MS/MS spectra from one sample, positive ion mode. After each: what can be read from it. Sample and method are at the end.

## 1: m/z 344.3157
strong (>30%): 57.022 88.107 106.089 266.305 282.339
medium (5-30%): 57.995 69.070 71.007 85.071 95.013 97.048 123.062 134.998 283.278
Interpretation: Ion formula probably C20H42NO3+. Much of the strong signal is not assigned to this ion. tR 1007 s.

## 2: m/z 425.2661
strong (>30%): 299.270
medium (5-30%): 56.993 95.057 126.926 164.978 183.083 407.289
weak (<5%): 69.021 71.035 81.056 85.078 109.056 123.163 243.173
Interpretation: Ion formula C20H42O7P+; adduct and structure open. This scan alone may not settle the call. tR 1007 s.

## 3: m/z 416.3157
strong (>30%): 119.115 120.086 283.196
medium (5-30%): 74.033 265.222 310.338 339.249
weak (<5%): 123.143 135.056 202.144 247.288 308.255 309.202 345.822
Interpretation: Ion formula probably C26H42NO3+. This scan alone may not settle the call. Much of the strong signal is not assigned to this ion. tR 1008 s.

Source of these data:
Species: Homo sapiens
Mass spectrometer: Orbitrap Eclipse
Preparation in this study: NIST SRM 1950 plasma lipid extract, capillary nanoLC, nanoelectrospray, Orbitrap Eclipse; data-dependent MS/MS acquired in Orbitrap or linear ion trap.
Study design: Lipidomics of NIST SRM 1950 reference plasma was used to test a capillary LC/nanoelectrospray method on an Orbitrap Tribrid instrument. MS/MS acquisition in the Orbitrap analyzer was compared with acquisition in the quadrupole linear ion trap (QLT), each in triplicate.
Method: MS/MS in quadrupole linear ion trap
Material: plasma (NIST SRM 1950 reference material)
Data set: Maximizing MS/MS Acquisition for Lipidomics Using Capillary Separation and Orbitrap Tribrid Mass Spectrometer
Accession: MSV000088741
